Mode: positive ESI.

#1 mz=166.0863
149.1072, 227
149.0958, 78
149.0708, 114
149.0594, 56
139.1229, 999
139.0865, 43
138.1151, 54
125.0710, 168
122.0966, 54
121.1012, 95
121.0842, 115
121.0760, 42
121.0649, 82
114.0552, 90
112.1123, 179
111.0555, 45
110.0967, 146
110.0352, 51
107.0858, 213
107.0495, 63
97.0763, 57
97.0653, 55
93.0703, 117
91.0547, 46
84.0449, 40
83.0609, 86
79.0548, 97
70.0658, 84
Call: C9H12NO2+; most likely C9H11NO2 as [M+H]+. No structure assigned. Some main peaks are unassigned, so the spectrum may be mixed. Retention time: 479 s.

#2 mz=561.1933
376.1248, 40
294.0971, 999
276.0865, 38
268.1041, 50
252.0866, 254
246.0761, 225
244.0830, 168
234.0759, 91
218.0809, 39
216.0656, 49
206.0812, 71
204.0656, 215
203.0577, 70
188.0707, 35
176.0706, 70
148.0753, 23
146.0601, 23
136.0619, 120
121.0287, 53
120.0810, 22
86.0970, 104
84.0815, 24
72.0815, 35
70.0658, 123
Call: Fragments with one fitting formula: 136.0619 C5H6N5+, 86.0970 C5H12N+. Retention time: 480 s.

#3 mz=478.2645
478.2652, 381 "C22H40NO10+ precursor"
379.1967, 83 "C17H31O9+ loss of C5H9NO"
314.1708, 65
313.1884, 73
280.1291, 358
263.1026, 210
246.0745, 172 "C10H14O7+•"
245.0903, 65
221.0919, 88
218.1203, 58
218.0935, 91
217.1183, 110
214.1191, 65
200.0705, 206 "C12H10NO2+"
199.1440, 192
175.0863, 130
171.1493, 350
166.0863, 140 "C9H12NO2+"
120.0810, 412
116.0709, 121
110.0715, 62
91.0548, 61 "C7H7+"
87.0558, 118
86.0970, 373
84.0814, 138
81.0341, 56 "C5H5O+"
72.0815, 999
70.0659, 642
Call: Tentative composition C22H40NO10+. This spectrum alone may not be enough to confirm it. Confidence 0.70. Retention time: 480 s.

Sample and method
Mass spectrometer: Q Exactive
Sample: medium: modified maltose-yeast extract-malt extract agar; run type: medium control
Study: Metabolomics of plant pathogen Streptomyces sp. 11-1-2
Keywords: Streptomyces, Phytotoxin, Plant pathogen, metabolomics
